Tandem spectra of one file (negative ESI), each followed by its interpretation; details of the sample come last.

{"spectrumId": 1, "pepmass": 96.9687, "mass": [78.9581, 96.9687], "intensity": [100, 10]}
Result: Ion formula probably CH2ClO3-. This scan alone may not settle the call. RT = 200 s CE 57.
Peak assignments: 78.9581 CClO2- (H2O lost); 96.9687 CH2ClO3- precursor

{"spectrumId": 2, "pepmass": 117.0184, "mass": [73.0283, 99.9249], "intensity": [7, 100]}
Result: Ion formula probably C4H5O4-. The spectrum may be mixed. RT = 200 s CE 57.

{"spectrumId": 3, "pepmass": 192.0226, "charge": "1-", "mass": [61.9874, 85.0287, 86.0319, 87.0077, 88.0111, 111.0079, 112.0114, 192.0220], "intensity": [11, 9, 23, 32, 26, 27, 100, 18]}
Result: Ion formula C6H7O7-; adduct and structure open. The selected precursor is its M+1 isotope peak. RT = 200 s CE 57.

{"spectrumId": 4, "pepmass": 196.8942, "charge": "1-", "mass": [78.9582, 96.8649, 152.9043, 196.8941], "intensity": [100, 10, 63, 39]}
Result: Likely inorganic or metal-containing ion. This scan alone may not settle the call. RT = 201 s CE 57.

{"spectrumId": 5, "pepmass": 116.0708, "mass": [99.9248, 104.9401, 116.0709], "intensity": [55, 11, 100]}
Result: Ion formula C5H10NO2-; adduct and structure open. This scan alone may not settle the call. RT = 202 s CE 57.

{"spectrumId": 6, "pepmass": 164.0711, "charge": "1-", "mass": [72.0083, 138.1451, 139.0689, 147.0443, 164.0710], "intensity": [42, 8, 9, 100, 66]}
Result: [M-H]- of C9H11NO2; a weak lead is Phenylalanine, NC(Cc1ccccc1)C(=O)O or something close to it. RT = 202 s CE 57.
Peak assignments: 72.0083 C2H2NO2- (C7H8 lost); 147.0443 C9H7O2- (NH3 lost); 164.0710 C9H10NO2- precursor
Chance of each structure for C9H11NO2 [M-H]-: 0.41 Phenylalanine, NC(Cc1ccccc1)C(=O)O; 0.59 other

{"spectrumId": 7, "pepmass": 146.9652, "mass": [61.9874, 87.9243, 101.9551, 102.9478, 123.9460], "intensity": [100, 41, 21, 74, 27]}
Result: Likely inorganic or metal-containing ion. The spectrum may be mixed. RT = 202 s CE 57.

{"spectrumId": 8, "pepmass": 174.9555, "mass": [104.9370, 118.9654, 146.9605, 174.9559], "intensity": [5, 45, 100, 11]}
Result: Likely inorganic or metal-containing ion. This scan alone may not settle the call. RT = 203 s CE 57.

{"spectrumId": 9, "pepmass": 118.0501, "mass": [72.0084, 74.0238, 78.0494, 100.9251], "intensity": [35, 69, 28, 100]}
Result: Ion formula C4H8NO3-; adduct and structure open. RT = 203 s CE 57.

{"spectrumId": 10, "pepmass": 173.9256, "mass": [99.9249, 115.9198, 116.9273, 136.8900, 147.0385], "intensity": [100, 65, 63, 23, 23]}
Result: Likely metal adduct ion. RT = 203 s CE 57.

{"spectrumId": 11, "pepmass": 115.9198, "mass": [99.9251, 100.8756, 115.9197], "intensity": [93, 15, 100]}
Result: Likely inorganic or metal-containing ion. This scan alone may not settle the call. The spectrum may be mixed. RT = 203 s CE 57.

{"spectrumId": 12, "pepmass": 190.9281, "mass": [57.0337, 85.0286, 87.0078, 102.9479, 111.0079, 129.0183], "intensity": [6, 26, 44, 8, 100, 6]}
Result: Likely inorganic or metal-containing ion. This scan alone may not settle the call. The spectrum may be mixed. RT = 204 s CE 57.

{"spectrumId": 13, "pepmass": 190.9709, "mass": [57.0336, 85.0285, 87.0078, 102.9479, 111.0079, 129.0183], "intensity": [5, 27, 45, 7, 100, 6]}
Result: Not annotated. The spectrum may be mixed. RT = 204 s CE 57.

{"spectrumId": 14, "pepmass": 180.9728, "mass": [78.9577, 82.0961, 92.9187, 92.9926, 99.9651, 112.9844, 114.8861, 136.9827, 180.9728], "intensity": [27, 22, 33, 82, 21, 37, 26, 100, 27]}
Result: Likely inorganic or metal-containing ion. RT = 204 s CE 57.

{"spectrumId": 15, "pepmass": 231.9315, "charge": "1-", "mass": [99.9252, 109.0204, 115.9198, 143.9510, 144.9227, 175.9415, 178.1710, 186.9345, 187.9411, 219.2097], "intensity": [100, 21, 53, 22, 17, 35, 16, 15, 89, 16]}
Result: Likely inorganic or metal-containing ion. RT = 205 s CE 57.

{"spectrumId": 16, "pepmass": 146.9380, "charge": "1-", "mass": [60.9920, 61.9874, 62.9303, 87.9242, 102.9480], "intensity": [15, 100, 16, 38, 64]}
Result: Likely inorganic or metal-containing ion. RT = 205 s CE 57.

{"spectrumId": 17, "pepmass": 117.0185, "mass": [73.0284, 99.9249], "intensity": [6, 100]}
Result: Ion formula C4H5O4-; adduct and structure open. The spectrum may be mixed. RT = 205 s CE 57.

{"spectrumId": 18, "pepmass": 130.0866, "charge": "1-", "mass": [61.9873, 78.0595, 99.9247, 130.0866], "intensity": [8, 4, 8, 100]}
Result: Ion formula probably C6H12NO2-. RT = 205 s CE 57.

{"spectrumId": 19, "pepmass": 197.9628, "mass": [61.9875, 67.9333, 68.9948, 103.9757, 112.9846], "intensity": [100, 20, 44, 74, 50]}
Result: Reads as salt cluster ion (C2NO5F3Na-). RT = 205 s CE 57.

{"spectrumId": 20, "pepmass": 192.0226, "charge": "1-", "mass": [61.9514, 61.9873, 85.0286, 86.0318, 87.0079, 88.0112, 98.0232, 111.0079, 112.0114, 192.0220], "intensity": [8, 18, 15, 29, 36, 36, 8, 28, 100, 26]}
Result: Ion formula C6H7O7-; adduct and structure open. The selected precursor is its M+1 isotope peak. RT = 205 s CE 57.

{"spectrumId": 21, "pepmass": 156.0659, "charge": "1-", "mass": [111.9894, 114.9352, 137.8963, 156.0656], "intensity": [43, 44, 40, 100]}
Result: Ion formula probably C7H10NO3-. RT = 206 s CE 57.

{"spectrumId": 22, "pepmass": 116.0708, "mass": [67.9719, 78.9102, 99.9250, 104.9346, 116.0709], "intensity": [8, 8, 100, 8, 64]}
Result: Ion formula probably C5H10NO2-. The spectrum may be mixed. RT = 206 s CE 57.

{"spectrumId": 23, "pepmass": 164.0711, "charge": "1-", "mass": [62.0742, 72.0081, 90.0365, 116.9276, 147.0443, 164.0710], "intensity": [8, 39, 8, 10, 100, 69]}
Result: Likely Phenylalanine, NC(Cc1ccccc1)C(=O)O (C9H11NO2, [M-H]-). Class: Carboxylic acids and derivatives. RT = 207 s CE 57.
Peak assignments: 72.0081 C2H2NO2- (C7H8 lost); 147.0443 C9H7O2- (NH3 lost); 164.0710 C9H10NO2- precursor
Chance of each structure for C9H11NO2 [M-H]-: 0.75 Phenylalanine, NC(Cc1ccccc1)C(=O)O; 0.25 other

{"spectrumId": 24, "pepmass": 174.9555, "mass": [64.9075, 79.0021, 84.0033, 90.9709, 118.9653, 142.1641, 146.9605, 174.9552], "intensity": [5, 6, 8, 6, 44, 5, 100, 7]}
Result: Reads as calcium adduct ion (CaC3H3O6-). RT = 207 s CE 57.

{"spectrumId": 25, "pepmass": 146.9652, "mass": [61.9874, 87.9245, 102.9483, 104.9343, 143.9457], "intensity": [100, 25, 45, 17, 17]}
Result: Likely inorganic or metal-containing ion. The spectrum may be mixed. RT = 207 s CE 57.

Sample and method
Mass spectrometer: Thermo Q Exactive HF hybrid Orbitrap
Run type: medium control
Material: bacterial growth medium
Treatment: Nadolol
Dose: 20 µM
Medium: Brain Heart Infusion
Run details: sample source: bacterial growth media
Title: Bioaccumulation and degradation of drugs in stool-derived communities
